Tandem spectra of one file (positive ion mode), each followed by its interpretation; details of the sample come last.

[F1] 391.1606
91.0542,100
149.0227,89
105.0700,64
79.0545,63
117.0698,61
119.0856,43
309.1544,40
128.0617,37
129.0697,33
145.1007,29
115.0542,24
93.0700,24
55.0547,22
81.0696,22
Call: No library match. Formula: undetermined. Small ions: 145.1007 C11H13+, 129.0697 C10H9+, 119.0856 C9H11+, 117.0698 C9H9+, 115.0542 C9H7+, 105.0700 C8H9+, 93.0700 C7H9+, 91.0542 C7H7+, 81.0696 C6H9+, 79.0545 C6H7+, 55.0547 C4H7+. Possible markers: 91.0542 (benzyl or tropylium). Retention time: 4.5 min.

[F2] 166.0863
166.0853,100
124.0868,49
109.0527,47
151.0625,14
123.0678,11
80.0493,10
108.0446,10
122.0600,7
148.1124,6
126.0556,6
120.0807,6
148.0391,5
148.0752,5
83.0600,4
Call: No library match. Formula: undetermined. Small ions: 124.0868 C6H10N3+, 122.0600 C7H8NO+, 120.0807 C8H10N+, 108.0446 C6H6NO+, 80.0493 C5H6N+. Retention time: 4.5 min.

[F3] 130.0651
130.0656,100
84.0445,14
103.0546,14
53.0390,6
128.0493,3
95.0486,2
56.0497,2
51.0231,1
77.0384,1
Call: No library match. Formula: undetermined. Small ions: 128.0493 C9H6N+, 103.0546 C8H7+. Retention time: 4.6 min.

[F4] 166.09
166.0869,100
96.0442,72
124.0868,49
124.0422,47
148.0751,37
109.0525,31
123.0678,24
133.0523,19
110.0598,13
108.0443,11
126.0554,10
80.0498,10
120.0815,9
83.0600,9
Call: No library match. Formula: undetermined. Retention time: 4.8 min.

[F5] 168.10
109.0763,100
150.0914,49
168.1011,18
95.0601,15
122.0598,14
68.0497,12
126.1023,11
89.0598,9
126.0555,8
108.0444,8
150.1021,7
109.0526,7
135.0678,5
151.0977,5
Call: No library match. Formula: undetermined. Small ions: 150.0914 C9H12NO+, 126.1023 C6H12N3+, 122.0598 C7H8NO+, 109.0763 C6H9N2+, 108.0444 C6H6NO+, 95.0601 C5H7N2+, 89.0598 C4H9O2+. Retention time: 4.8 min.

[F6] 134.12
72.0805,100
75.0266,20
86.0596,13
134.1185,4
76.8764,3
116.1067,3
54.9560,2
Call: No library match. Formula: undetermined. Retention time: 5.1 min.

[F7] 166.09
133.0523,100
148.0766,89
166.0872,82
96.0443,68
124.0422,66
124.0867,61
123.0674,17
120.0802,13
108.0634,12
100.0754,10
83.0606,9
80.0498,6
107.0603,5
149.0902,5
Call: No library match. Formula: undetermined. Retention time: 5.4 min.

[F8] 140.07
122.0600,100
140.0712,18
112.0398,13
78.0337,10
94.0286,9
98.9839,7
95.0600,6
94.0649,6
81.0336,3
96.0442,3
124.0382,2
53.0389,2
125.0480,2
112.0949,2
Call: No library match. Formula: undetermined. Small ions: 122.0600 C7H8NO+, 112.0398 C5H6NO2+, 95.0600 C5H7N2+, 94.0649 C6H8N+, 94.0286 C5H4NO+, 78.0337 C5H4N+. Retention time: 5.4 min.

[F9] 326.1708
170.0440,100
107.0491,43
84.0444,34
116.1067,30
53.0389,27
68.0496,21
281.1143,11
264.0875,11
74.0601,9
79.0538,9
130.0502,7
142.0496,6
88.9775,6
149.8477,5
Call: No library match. Formula: undetermined. Small ions: 142.0496 C6H8NO3+, 130.0502 C5H8NO3+, 116.1067 C6H14NO+, 107.0491 C7H7O+, 84.0444 C4H6NO+, 79.0538 C6H7+, 74.0601 C3H8NO+, 68.0496 C4H6N+, 53.0389 C4H5+. Possible markers: 84.0444 (glutamate or glutamine fragment). Retention time: 6.1 min.

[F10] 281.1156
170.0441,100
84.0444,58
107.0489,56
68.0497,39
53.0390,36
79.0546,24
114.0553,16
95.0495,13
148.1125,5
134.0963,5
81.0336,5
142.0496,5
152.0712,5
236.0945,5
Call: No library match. Formula: undetermined. Small ions: 148.1125 C10H14N+, 134.0963 C9H12N+, 114.0553 C5H8NO2+, 107.0489 C7H7O+, 95.0495 C6H7O+, 84.0444 C4H6NO+, 81.0336 C5H5O+, 79.0546 C6H7+, 68.0497 C4H6N+, 53.0390 C4H5+. Possible markers: 84.0444 (glutamate or glutamine fragment). Retention time: 6.1 min.

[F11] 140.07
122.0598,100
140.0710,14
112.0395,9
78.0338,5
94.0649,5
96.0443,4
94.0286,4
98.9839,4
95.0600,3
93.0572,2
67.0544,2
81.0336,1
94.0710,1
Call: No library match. Formula: undetermined. Small ions: 122.0598 C7H8NO+, 112.0395 C5H6NO2+, 78.0338 C5H4N+. Retention time: 6.2 min.

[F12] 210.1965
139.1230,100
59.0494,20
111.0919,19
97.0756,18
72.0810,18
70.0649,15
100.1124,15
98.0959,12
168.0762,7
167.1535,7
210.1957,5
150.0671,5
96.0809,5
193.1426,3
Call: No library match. Formula: undetermined. Small ions: 139.1230 C8H15N2+, 111.0919 C6H11N2+, 100.1124 C6H14N+, 97.0756 C5H9N2+, 72.0810 C4H10N+, 70.0649 C4H8N+. Retention time: 6.3 min.

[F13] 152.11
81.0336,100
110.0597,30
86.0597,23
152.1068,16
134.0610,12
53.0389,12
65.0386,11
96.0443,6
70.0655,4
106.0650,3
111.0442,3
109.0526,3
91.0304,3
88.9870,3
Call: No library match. Formula: undetermined. Retention time: 6.6 min.

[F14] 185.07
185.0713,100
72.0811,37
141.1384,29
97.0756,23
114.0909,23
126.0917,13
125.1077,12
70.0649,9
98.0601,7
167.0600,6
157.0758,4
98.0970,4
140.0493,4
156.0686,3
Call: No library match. Formula: undetermined. Small ions: 157.0758 C10H9N2+, 97.0756 C5H9N2+, 72.0811 C4H10N+, 70.0649 C4H8N+. Possible markers: 70.0649 (proline immonium). Retention time: 6.7 min.

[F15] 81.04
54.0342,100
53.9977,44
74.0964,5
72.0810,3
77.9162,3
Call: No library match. Formula: undetermined. Retention time: 6.9 min.

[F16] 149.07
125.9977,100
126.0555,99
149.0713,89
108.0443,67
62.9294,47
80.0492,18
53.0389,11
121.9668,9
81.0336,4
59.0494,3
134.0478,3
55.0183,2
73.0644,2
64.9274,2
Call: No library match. Formula: undetermined. Small ions: 108.0443 C6H6NO+, 80.0492 C5H6N+, 53.0389 C4H5+. Retention time: 7.2 min.

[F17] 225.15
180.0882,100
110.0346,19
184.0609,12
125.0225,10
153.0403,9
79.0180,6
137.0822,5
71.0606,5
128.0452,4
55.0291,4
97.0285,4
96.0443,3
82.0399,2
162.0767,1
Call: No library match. Formula: undetermined. Small ions: 79.0180 C5H3O+. Retention time: 7.4 min.

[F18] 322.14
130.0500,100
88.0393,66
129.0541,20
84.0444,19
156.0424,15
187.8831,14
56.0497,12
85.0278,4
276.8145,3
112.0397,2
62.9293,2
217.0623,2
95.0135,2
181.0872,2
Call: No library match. Formula: undetermined. Small ions: 130.0500 C5H8NO3+, 88.0393 C3H6NO2+, 84.0444 C4H6NO+, 56.0497 C3H6N+. Possible markers: 84.0444 (glutamate or glutamine fragment). Retention time: 8.1 min.

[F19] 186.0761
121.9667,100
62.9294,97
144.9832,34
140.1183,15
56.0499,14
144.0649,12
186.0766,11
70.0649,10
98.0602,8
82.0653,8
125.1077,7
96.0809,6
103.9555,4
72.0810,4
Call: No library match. Formula: undetermined. Small ions: 98.0602 C5H8NO+, 96.0809 C6H10N+, 82.0653 C5H8N+, 70.0649 C4H8N+, 56.0499 C3H6N+. Retention time: 8.2 min.

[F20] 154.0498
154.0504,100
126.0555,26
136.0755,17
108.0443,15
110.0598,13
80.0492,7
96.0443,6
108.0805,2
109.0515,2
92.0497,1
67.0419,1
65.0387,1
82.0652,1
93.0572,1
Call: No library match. Formula: undetermined. Small ions: 126.0555 C6H8NO2+, 110.0598 C6H8NO+, 108.0443 C6H6NO+, 96.0443 C5H6NO+, 92.0497 C6H6N+, 80.0492 C5H6N+. Retention time: 8.3 min.

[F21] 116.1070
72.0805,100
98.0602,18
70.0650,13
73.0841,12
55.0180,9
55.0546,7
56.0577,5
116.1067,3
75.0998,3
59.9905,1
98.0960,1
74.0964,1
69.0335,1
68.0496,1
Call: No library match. Formula: undetermined. Small ions: 72.0805 C4H10N+, 70.0650 C4H8N+, 55.0546 C4H7+. Retention time: 8.3 min.

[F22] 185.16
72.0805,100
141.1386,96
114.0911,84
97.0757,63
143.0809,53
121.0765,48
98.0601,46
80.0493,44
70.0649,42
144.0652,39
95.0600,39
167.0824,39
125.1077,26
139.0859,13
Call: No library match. Formula: undetermined. Retention time: 8.5 min.

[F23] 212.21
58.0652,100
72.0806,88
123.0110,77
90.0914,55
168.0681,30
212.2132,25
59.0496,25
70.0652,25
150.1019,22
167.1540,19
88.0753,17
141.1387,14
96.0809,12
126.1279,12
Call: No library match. Formula: undetermined. Small ions: 167.1540 C10H19N2+, 72.0806 C4H10N+. Retention time: 8.8 min.

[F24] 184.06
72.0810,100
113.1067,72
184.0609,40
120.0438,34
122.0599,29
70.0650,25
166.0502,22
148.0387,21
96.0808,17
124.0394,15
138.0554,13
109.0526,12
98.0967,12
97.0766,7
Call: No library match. Formula: undetermined. Small ions: 138.0554 C7H8NO2+, 124.0394 C6H6NO2+, 122.0599 C7H8NO+, 96.0808 C6H10N+, 72.0810 C4H10N+, 70.0650 C4H8N+. Possible markers: 70.0650 (proline immonium). Retention time: 9.4 min.

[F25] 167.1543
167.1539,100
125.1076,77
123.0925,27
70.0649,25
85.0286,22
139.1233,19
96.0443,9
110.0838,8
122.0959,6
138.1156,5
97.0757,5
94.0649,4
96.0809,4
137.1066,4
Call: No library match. Formula: undetermined. Small ions: 139.1233 C8H15N2+, 125.1076 C7H13N2+, 97.0757 C5H9N2+, 96.0809 C6H10N+, 94.0649 C6H8N+, 70.0649 C4H8N+. Possible markers: 70.0649 (proline immonium). Retention time: 9.5 min.

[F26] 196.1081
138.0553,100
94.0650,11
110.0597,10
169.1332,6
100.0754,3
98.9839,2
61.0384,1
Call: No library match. Formula: undetermined. Small ions: 138.0553 C7H8NO2+, 110.0597 C6H8NO+, 94.0650 C6H8N+. Retention time: 10.2 min.

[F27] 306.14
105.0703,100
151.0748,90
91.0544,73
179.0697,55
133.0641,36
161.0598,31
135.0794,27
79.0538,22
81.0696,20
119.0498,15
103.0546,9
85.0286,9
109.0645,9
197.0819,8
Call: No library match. Formula: undetermined. Small ions: 105.0703 C8H9+, 103.0546 C8H7+, 91.0544 C7H7+, 85.0286 C4H5O2+, 81.0696 C6H9+, 79.0538 C6H7+. Possible markers: 91.0544 (benzyl or tropylium). Retention time: 10.4 min.

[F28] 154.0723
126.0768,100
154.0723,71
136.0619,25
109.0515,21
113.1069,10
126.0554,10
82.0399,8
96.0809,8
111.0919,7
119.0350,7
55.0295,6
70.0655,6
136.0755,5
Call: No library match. Formula: undetermined. Small ions: 136.0619 C5H6N5+, 126.0554 C6H8NO2+, 96.0809 C6H10N+, 82.0399 C3H4N3+, 55.0295 C2H3N2+. Possible markers: 136.0619 (protonated adenine). Retention time: 10.5 min.

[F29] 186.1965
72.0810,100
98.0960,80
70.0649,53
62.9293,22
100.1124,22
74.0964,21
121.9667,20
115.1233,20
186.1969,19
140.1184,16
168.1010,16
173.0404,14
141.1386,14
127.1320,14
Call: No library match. Formula: undetermined. Small ions: 141.1386 C8H17N2+, 115.1233 C6H15N2+, 100.1124 C6H14N+, 98.0960 C6H12N+, 74.0964 C4H12N+, 72.0810 C4H10N+, 70.0649 C4H8N+. Possible markers: 70.0649 (proline immonium). Retention time: 12.5 min.

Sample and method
Sample origin: Homo sapiens
MS platform: Q Exactive
Method: pHILIC, Q Exactive, positive mode MS/MS
Clinical group: resistant hypertension patients
Material: urine
Extract: chloroform/methanol/water (1:3:1)
Smoking: ExSmoker
Data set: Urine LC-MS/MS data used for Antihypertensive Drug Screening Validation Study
